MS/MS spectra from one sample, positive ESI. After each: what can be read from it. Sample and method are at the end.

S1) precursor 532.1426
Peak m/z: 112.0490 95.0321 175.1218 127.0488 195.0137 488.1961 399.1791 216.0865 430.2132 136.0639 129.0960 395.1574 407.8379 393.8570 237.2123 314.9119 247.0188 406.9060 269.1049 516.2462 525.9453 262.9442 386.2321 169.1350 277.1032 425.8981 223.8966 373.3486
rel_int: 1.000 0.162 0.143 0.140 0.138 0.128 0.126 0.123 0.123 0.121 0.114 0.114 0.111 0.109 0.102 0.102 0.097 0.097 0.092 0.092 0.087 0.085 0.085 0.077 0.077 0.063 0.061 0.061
assignment: [C4H6N3O+] [C2H7O4+] [C11H15N2+] - - - [C18H27N2O8+] - - - - - - - - - - - - - - [C4N4O8P+] - [C9H17N2O+] - - - -
Annotation: Ion formula probably C19H27N5O11P+. (p = 0.57). tR 2.7 min.
Ranked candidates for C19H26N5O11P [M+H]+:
- Cc1cn(C2CC(OP(=O)(O)OCC3OC(n4ccc(N)nc4=O)CC3O)C(CO)O2)c(=O)[nH]c1=O 0.41
- Cc1cn(C2CC(O)C(COP(=O)(O)OC3CC(n4ccc(N)nc4=O)OC3CO)O2)c(=O)[nH]c1=O 0.06
- something else 0.53

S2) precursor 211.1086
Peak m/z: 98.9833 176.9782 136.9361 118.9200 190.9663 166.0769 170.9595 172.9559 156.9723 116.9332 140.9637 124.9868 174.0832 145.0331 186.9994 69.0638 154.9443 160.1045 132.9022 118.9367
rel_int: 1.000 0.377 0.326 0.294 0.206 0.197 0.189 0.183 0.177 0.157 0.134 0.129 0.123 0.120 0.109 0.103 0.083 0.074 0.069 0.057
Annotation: Ion formula probably C8H20O4P+. A better scan would help confirm this. Much of the strong signal is not assigned to this ion. tR 6.2 min.

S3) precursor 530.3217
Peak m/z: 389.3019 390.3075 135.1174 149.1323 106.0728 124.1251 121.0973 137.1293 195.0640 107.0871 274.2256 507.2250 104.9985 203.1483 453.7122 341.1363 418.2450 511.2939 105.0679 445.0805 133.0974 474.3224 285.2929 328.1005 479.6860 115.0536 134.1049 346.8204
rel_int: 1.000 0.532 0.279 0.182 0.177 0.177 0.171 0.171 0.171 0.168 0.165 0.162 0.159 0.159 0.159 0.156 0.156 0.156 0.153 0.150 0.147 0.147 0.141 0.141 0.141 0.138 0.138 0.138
assignment: [C25H41O3+] - [C10H15+] [C11H17+] - - - - [C10H11O4+] [C8H11+] - - - - - - - - - - - - - - - [C9H7+] - -
Annotation: Tentatively the lipid LPE 22:4 (C27H48NO7P, [M+H]+). (p = 0.57). tR 6.4 min.

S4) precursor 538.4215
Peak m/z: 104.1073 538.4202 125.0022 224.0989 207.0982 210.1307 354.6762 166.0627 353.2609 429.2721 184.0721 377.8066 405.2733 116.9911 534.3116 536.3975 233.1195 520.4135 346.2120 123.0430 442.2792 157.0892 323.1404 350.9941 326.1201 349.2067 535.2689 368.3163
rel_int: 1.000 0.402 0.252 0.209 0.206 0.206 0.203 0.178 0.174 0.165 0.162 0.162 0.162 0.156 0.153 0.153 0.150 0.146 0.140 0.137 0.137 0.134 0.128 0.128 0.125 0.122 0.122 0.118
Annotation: Ion formula probably C28H61NO6P+. Much of the strong signal is not assigned to this ion. tR 7.6 min.

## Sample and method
Organism: Acropora yongei
Mass spectrometer: maXis
Preparation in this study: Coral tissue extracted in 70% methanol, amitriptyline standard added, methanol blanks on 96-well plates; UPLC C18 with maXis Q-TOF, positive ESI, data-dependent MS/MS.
Method: C18 UPLC, positive ESI, maXis Q-TOF
Extract: 70% methanol
Material: coral tissue extract
Title: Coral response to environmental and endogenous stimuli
Tags: coral, bleaching, growth, ontogeny
